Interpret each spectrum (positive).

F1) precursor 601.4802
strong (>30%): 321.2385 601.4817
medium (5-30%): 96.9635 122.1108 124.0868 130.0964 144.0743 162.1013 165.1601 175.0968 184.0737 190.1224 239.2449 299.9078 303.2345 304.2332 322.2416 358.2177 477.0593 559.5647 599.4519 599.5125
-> Best ion formula, uncertain: C36H66NaO5+. tR 9.6 min.

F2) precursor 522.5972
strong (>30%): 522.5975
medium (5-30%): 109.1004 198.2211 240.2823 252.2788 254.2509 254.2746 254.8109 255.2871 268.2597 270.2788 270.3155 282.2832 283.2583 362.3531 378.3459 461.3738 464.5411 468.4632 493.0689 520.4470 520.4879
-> Best ion formula, uncertain: C36H76N+. Much of the strong signal is not assigned to this ion. tR 9.5 min.

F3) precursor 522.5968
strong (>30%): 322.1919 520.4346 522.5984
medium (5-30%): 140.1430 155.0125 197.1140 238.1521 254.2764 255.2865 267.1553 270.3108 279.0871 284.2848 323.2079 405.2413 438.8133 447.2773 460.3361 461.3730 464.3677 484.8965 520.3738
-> Best ion formula, uncertain: C36H76N+. Much of the strong signal is not assigned to this ion. tR 9.3 min.

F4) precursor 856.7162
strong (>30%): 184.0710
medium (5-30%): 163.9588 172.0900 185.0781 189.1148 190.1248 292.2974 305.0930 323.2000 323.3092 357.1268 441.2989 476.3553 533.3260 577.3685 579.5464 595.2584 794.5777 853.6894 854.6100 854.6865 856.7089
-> Best ion formula, uncertain: C50H99NO7P+. tR 9.3 min.

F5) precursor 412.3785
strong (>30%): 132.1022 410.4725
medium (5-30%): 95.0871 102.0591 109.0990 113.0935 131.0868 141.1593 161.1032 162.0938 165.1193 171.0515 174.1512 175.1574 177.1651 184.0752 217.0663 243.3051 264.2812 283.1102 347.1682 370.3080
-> Best ion formula, uncertain: C25H50NO3+. Much of the strong signal is not assigned to this ion. tR 9.1 min.

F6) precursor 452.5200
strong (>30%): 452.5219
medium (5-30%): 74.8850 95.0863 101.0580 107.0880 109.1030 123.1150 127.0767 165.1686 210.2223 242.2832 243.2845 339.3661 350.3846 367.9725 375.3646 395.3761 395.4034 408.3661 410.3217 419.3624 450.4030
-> Best ion formula, uncertain: C31H66N+. This scan alone may not settle the call. Much of the strong signal is not assigned to this ion. tR 10.2 min.

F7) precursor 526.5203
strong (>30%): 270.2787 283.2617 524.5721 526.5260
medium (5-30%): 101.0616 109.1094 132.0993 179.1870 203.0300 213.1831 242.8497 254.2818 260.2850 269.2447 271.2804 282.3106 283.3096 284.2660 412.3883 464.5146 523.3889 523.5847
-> Best ion formula, uncertain: C33H68NO3+. tR 10.1 min.

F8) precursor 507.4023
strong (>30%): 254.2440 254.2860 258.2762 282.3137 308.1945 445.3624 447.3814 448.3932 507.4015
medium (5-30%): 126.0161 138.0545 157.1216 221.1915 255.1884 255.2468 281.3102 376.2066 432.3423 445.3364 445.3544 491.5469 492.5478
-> Precursor loses C2H4O2 to 447.3814. tR 9.1 min.

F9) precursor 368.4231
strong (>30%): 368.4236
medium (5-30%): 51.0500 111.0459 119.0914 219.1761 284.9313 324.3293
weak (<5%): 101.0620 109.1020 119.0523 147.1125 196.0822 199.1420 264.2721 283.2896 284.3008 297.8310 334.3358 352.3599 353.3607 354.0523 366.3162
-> Best ion formula, uncertain: C25H54N+. This scan alone may not settle the call. tR 9.0 min.

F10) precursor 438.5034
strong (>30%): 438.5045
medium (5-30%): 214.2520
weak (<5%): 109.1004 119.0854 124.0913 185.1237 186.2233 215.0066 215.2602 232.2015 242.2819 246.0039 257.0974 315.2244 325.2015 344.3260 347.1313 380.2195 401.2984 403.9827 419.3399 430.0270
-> Best ion formula, uncertain: C30H64N+. tR 10.8 min.

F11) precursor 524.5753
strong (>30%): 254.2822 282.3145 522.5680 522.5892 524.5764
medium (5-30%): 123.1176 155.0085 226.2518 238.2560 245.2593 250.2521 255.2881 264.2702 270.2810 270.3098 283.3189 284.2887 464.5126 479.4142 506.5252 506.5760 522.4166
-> Best ion formula, uncertain: C35H74NO+. This scan alone may not settle the call. tR 10.5 min.

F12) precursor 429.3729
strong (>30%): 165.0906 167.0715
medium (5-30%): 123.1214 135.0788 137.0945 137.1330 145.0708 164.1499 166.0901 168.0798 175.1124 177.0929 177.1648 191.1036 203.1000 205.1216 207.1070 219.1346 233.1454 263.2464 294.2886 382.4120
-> The ion is C29H49O2+. Much of the strong signal is not assigned to this ion. tR 10.0 min.

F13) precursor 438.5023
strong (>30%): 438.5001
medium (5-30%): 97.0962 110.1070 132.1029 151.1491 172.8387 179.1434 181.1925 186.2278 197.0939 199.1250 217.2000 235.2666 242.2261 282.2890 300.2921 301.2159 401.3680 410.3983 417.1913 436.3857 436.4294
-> Best ion formula, uncertain: C30H64N+. This scan alone may not settle the call. Much of the strong signal is not assigned to this ion. tR 9.7 min.

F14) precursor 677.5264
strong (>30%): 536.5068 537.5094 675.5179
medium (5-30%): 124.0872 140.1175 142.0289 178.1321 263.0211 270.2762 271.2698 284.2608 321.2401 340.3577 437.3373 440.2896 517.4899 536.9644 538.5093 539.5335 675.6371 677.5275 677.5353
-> Precursor loses C2H8NO4P to 536.5068. Low-mass fragments fit 140.1175 C7H14N3+. tR 9.3 min.

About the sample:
Species named by the depositors: Pseudomonas aeruginosa group
Acquired on: maXis
Sample metadata: health: cystic fibrosis; setting: pH 5; material: sputum culture in artificial CF medium
Dataset: WinCF pH Experiments
Keywords: cystic fibrosis
